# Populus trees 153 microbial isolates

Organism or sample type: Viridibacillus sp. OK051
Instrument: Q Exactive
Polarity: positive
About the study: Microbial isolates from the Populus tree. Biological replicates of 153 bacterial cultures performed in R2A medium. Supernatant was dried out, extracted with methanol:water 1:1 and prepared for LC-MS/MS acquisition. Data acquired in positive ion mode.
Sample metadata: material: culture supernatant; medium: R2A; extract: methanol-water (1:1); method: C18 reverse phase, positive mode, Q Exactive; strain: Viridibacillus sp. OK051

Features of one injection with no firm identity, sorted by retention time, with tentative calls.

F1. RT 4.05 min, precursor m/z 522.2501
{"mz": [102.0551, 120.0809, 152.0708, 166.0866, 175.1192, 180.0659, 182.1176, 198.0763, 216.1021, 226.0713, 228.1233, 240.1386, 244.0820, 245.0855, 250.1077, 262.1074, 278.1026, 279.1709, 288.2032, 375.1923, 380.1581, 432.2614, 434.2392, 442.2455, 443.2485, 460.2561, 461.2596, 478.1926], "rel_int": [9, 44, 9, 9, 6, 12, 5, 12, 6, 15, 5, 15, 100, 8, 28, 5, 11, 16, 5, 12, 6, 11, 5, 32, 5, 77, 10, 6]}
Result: Low-mass fragments fit 152.0708 C8H10NO2+, 102.0551 C4H8NO2+.

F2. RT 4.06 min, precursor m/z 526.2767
{"mz": [116.0707, 120.0811, 132.1019, 136.0758, 183.1495, 224.1282, 229.1550, 230.1583, 252.1234, 253.1270, 254.1027, 270.1339, 271.1372, 282.0975, 298.1289, 299.1324, 317.1535, 321.1813, 325.1760, 326.2074, 349.1763, 350.1789, 359.1606, 367.1866, 395.1821, 434.2664, 480.2713, 481.2739], "rel_int": [3, 5, 3, 6, 3, 7, 35, 3, 47, 3, 19, 79, 6, 32, 100, 6, 6, 10, 7, 3, 21, 3, 3, 12, 13, 5, 19, 4], "ion": ["", "", "", "", "", "C12H18NO3+", "C11H21N2O3+", "", "C13H18NO4+", "", "C12H16NO5+", "C13H20NO5+", "", "C13H16NO6+", "C14H20NO6+", "", "C22H21O2+", "C17H25N2O4+", "C16H25N2O5+", "", "C18H25N2O5+", "", "", "C18H27N2O6+", "C19H27N2O7+", "C23H36N3O5+", "C24H38N3O7+", ""]}
Result: Tentative composition C25H40N3O9+. This ion alone may not settle the call.

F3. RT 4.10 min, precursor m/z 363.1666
{"mz": [152.0570, 176.0821, 204.0767, 232.0720, 233.0755, 317.1620, 345.1566, 363.1667], "rel_int": [2, 15, 2, 100, 8, 7, 3, 35], "ion": ["", "C9H10N3O+", "", "C11H10N3O3+", "", "C16H21N4O3+", "", "C17H23N4O5+ (precursor)"]}
Result: Tentative composition C17H23N4O5+.

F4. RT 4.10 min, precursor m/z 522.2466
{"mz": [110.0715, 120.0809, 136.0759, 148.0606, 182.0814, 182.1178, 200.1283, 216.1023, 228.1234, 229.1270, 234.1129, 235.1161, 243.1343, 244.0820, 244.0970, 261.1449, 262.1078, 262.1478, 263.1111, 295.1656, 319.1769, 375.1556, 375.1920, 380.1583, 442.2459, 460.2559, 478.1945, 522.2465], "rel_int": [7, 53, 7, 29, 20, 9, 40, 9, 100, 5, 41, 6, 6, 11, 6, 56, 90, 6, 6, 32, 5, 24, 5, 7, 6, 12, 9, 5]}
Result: Low-mass fragments fit 148.0606 C5H10NO4+, 110.0715 C5H8N3+.

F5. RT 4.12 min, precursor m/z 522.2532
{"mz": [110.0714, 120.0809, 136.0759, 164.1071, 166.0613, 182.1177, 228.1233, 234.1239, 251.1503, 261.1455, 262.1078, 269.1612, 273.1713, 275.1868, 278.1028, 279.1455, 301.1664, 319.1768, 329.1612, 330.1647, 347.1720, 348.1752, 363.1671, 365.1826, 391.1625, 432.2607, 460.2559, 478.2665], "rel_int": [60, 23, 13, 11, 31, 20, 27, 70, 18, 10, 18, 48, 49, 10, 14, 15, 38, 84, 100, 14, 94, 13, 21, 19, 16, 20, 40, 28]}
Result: Low-mass fragments fit 164.1071 C10H14NO+, 110.0714 C5H8N3+. Often a marker: 110.0714 (histidine immonium); isomers are possible.

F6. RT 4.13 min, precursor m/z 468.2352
{"mz": [115.0391, 116.0707, 120.0809, 121.0842, 166.0865, 171.0654, 182.1178, 189.0759, 190.0792, 210.0763, 216.1022, 217.1055, 244.0971, 245.1006, 256.1546, 257.1580, 274.1653, 290.1389, 291.1424, 302.1602, 309.1443, 323.1605, 325.1761, 329.1864, 336.1443, 375.1920, 376.1950], "rel_int": [7, 6, 14, 2, 5, 2, 8, 100, 14, 17, 12, 3, 15, 4, 12, 3, 4, 25, 8, 3, 5, 6, 2, 4, 3, 5, 2], "ion": ["C5H7O3+", "C5H10NO2+", "", "", "C9H12NO2+", "", "C10H16NO2+", "C8H13O5+", "", "C10H12NO4+", "C13H14NO2+", "", "C14H14NO3+", "", "C13H22NO4+", "", "", "C16H20NO4+", "", "", "C15H21N2O5+", "C16H23N2O5+", "", "", "", "C20H27N2O5+", ""]}
Result: Tentative composition C22H34N3O8+. A better scan would help confirm this.

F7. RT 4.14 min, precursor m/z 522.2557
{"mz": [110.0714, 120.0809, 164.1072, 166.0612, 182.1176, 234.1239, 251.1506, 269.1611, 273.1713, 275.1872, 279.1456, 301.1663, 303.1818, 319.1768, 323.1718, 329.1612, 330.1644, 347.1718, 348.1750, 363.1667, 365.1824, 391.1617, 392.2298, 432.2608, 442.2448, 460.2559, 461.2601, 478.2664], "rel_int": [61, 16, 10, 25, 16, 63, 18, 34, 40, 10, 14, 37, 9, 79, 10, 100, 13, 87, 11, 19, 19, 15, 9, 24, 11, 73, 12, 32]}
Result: Precursor loses CO2 to 478.2664, C8H13NO5 to 319.1768. Low-mass fragments fit 164.1072 C10H14NO+, 110.0714 C5H8N3+. Often a marker: 110.0714 (histidine immonium); isomers are possible.

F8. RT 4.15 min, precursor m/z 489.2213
{"mz": [102.0551, 120.0809, 132.1020, 133.0861, 182.1178, 188.0687, 197.1287, 200.1282, 212.0920, 217.1339, 228.1233, 229.0685, 229.1265, 235.1055, 243.1343, 244.1376, 245.1289, 296.1475, 324.1413, 330.1311, 333.1423, 342.1526, 348.1899, 358.1264, 376.1370, 377.1403, 446.2265, 489.2213], "rel_int": [2, 2, 1, 2, 1, 1, 4, 7, 1, 1, 7, 3, 1, 1, 7, 1, 3, 2, 2, 1, 5, 11, 8, 2, 34, 3, 13, 100], "ion": ["C4H8NO2+", "", "C6H14NO2+", "C6H13O3+", "", "", "C10H17N2O2+", "C10H18NO3+", "", "", "C11H18NO4+", "C8H14NaO6+", "", "", "C11H19N2O4+", "", "C14H17N2O2+", "C13H23NNaO5+", "C14H23NNaO6+", "", "C15H22N2NaO5+", "C14H25NNaO7+", "", "C17H21NNaO6+", "C17H23NNaO7+", "", "", "C23H34N2NaO8+ (precursor)"]}
Result: Likely formula C23H34N2O8 ([M+Na]+, ion C23H34N2NaO8+). This ion alone may not settle the call.

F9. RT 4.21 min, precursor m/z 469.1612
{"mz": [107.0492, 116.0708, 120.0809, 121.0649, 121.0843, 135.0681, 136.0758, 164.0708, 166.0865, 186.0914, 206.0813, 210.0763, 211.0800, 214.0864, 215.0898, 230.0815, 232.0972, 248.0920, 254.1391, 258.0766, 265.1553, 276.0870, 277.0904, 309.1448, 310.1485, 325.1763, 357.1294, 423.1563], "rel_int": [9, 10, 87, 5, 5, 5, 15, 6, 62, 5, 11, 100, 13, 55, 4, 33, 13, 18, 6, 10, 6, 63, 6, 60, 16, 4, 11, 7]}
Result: Low-mass fragments fit 121.0649 C8H9O+, 116.0708 C5H10NO2+, 107.0492 C7H7O+.

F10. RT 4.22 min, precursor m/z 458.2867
{"mz": [114.0550, 118.0863, 168.1019, 182.1177, 183.1208, 184.0970, 185.1003, 185.1648, 200.1282, 201.1317, 212.0919, 213.0954, 214.0971, 214.1074, 228.1233, 229.1268, 231.1706, 232.1742, 245.1862, 325.1759, 326.1793, 327.1920, 341.2074, 367.2230], "rel_int": [3, 3, 3, 14, 2, 4, 2, 4, 48, 3, 21, 17, 3, 14, 100, 6, 63, 4, 2, 3, 3, 12, 8, 3], "ion": ["", "", "", "C10H16NO2+", "", "C9H14NO3+", "", "", "C10H18NO3+", "", "C10H14NO4+", "", "", "C10H16NO4+", "C11H18NO4+", "", "C11H23N2O3+", "", "", "", "", "C16H27N2O5+", "C17H29N2O5+", ""]}
Result: Likely formula C22H39N3O7 ([M+H]+, ion C22H40N3O7+). Likely class: Carboxylic acids and derivatives.

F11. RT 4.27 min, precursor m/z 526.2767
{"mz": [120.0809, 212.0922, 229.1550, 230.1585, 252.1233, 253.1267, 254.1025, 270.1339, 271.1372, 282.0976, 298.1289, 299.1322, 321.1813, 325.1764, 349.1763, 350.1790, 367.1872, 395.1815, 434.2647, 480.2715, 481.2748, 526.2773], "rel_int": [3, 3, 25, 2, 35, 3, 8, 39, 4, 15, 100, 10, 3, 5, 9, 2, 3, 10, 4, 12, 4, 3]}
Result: Precursor loses CH2O2 to 480.2715. Tentative formulas, best first: C26H44N3O4S2+, score 0.64. If right, neutral C26H43N3O4S2, [M+H]+. Under C26H44N3O4S2+: main product ions: 480.2715 C25H42N3O2S2+, 434.2647 C24H40N3S2+, 395.1815 C20H31N2O2S2+, 349.1763 C19H29N2S2+, 325.1764 C17H29N2S2+, 298.1289 C15H24NOS2+, 282.0976 C14H20NOS2+, 270.1339 C14H24NS2+, 254.1025 C13H20NS2+, 252.1233 C13H18NO4+, 229.1550 C11H21N2O3+.

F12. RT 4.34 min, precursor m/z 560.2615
{"mz": [120.0808, 133.0862, 224.1285, 228.1231, 229.1550, 252.1232, 263.1393, 265.1073, 270.1339, 271.1375, 282.0976, 286.1077, 287.1115, 298.1290, 299.1322, 304.1183, 321.1815, 332.1133, 333.1163, 349.1761, 355.1658, 359.1607, 367.1867, 383.1607, 395.1822, 468.2498, 514.2557, 515.2580], "rel_int": [7, 7, 10, 8, 23, 44, 25, 4, 100, 7, 4, 36, 5, 93, 6, 23, 12, 57, 6, 12, 5, 4, 9, 11, 5, 6, 22, 5], "ion": ["", "C6H13O3+", "C12H18NO3+", "C11H18NO4+", "C11H21N2O3+", "C13H18NO4+", "C14H19N2O3+", "C14H17O5+", "C13H20NO5+", "", "C13H16NO6+", "C16H16NO4+", "", "C14H20NO6+", "", "C16H18NO5+", "C17H25N2O4+", "C17H18NO6+", "", "C18H25N2O5+", "C20H23N2O4+", "C19H23N2O5+", "C18H27N2O6+", "C21H23N2O5+", "C19H27N2O7+", "C26H34N3O5+", "C27H36N3O7+", ""]}
Result: Likely formula C28H37N3O9 ([M+H]+, ion C28H38N3O9+). Likely class: Carboxylic acids and derivatives.

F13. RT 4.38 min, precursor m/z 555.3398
{"mz": [116.0707, 120.0809, 136.0758, 182.1178, 184.0970, 197.1287, 212.0919, 213.0956, 215.1394, 228.1234, 229.1551, 230.1584, 231.1707, 260.0920, 261.0957, 265.1549, 293.1496, 311.1605, 312.1640, 325.1762, 326.1797, 326.2077, 327.1918, 327.2113, 328.2259, 341.2072, 424.2446, 425.2485], "rel_int": [4, 4, 3, 4, 6, 3, 100, 7, 6, 15, 9, 4, 4, 6, 2, 4, 3, 22, 3, 43, 6, 4, 3, 4, 4, 9, 24, 4], "ion": ["", "", "", "C10H16NO2+", "C9H14NO3+", "", "C10H14NO4+", "", "C10H19N2O3+", "C11H18NO4+", "C11H21N2O3+", "", "", "C14H14NO4+", "", "", "", "C15H23N2O5+", "", "C16H25N2O5+", "", "C16H28N3O4+", "", "", "", "C17H29N2O5+", "C21H34N3O6+", ""]}
Result: Likely formula C27H46N4O8 ([M+H]+, ion C27H47N4O8+). A better scan would help confirm this.

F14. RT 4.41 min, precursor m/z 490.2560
{"mz": [120.0808, 138.0914, 166.0865, 182.1177, 184.0970, 212.0919, 216.1021, 228.1234, 229.1549, 262.1078, 263.1394, 325.1761, 359.1606, 360.1639], "rel_int": [5, 3, 5, 7, 3, 17, 2, 13, 3, 5, 14, 9, 100, 14], "ion": ["", "", "C9H12NO2+", "C10H16NO2+", "", "C10H14NO4+", "", "C11H18NO4+", "", "C14H16NO4+", "C14H19N2O3+", "C16H25N2O5+", "C19H23N2O5+", ""]}
Result: Likely formula C25H35N3O7 ([M+H]+, ion C25H36N3O7+).

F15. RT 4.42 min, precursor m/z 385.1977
{"mz": [132.1021, 158.0451, 164.1072, 166.1228, 180.1021, 182.1178, 208.0972, 210.1128, 226.1077, 227.1112, 249.1965, 254.1389, 277.1913, 295.2019, 321.1814, 339.1919, 340.1953, 341.2078, 367.2232], "rel_int": [24, 7, 8, 4, 8, 26, 9, 9, 100, 7, 5, 3, 3, 5, 5, 18, 2, 2, 6], "ion": ["C6H14NO2+", "C6H8NO4+", "C10H14NO+", "", "C10H14NO2+", "C10H16NO2+", "C11H14NO3+", "C11H16NO3+", "C11H16NO4+", "", "C15H25N2O+", "", "", "C16H27N2O3+", "C17H25N2O4+", "C17H27N2O5+", "", "", ""]}
Result: Likely formula C18H28N2O7 ([M+H]+, ion C18H29N2O7+). Likely class: Carboxylic acids and derivatives.

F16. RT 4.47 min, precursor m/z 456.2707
{"mz": [114.0550, 138.0914, 166.0864, 182.1177, 184.0970, 200.1281, 212.0919, 228.1233, 229.1549, 325.1761, 326.1795], "rel_int": [4, 2, 3, 12, 4, 2, 17, 24, 30, 100, 9], "ion": ["", "", "", "C10H16NO2+", "C9H14NO3+", "", "C10H14NO4+", "C11H18NO4+", "C11H21N2O3+", "C16H25N2O5+", ""]}
Result: Likely formula C22H37N3O7 ([M+H]+, ion C22H38N3O7+). Likely class: Carboxylic acids and derivatives.

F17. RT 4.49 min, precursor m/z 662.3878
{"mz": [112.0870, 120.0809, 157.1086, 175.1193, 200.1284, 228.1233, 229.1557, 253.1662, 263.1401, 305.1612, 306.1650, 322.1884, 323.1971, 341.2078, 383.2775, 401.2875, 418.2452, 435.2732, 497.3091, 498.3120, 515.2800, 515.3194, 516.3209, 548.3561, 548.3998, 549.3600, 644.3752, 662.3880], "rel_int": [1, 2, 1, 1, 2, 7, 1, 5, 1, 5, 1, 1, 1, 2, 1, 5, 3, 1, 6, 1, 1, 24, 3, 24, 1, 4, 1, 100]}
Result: Not annotated.

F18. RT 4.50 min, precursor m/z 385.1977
{"mz": [110.0601, 132.1020, 154.0501, 158.0452, 164.1072, 180.1020, 180.1384, 182.1177, 198.1125, 208.0969, 208.1333, 210.1125, 226.1076, 226.1439, 227.1111, 249.1966, 254.1389, 255.0767, 277.1914, 293.1866, 294.1697, 295.2019, 321.1813, 339.1918, 340.1954, 341.2071, 367.2231, 368.2263], "rel_int": [2, 32, 3, 3, 18, 12, 4, 25, 2, 14, 4, 6, 100, 13, 6, 4, 27, 3, 3, 3, 2, 7, 5, 24, 3, 3, 49, 6], "ion": ["", "C6H14NO2+", "", "", "C10H14NO+", "C10H14NO2+", "C11H18NO+", "C10H16NO2+", "", "C11H14NO3+", "C12H18NO2+", "C11H16NO3+", "C11H16NO4+", "C12H20NO3+", "", "C15H25N2O+", "C13H20NO4+", "", "", "", "", "C16H27N2O3+", "C17H25N2O4+", "C17H27N2O5+", "", "", "", ""]}
Result: Likely formula C18H28N2O7 ([M+H]+, ion C18H29N2O7+). Likely class: Carboxylic acids and derivatives.

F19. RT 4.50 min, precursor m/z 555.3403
{"mz": [120.0809, 136.0759, 182.1177, 183.1492, 184.0970, 211.1444, 212.0919, 213.0954, 214.1075, 216.1023, 228.1234, 229.1549, 231.1706, 244.0974, 262.1081, 279.1705, 282.0976, 307.1655, 311.1604, 325.1762, 326.1793, 343.1137, 396.1773, 424.2449, 425.1713, 438.2603, 439.2632, 512.2374], "rel_int": [18, 4, 7, 5, 6, 6, 100, 5, 7, 4, 22, 10, 3, 5, 4, 5, 3, 4, 16, 42, 5, 16, 15, 5, 4, 20, 3, 4], "ion": ["", "", "C10H16NO2+", "C10H19N2O+", "C9H14NO3+", "C11H19N2O2+", "C10H14NO4+", "", "C10H16NO4+", "", "C11H18NO4+", "C11H21N2O3+", "", "C14H14NO3+", "C14H16NO4+", "C15H23N2O3+", "", "C16H23N2O4+", "C15H23N2O5+", "C16H25N2O5+", "", "C14H19N2O8+", "C18H26N3O7+", "C21H34N3O6+", "", "C22H36N3O6+", "", ""]}
Result: Tentative composition C27H47N4O8+.
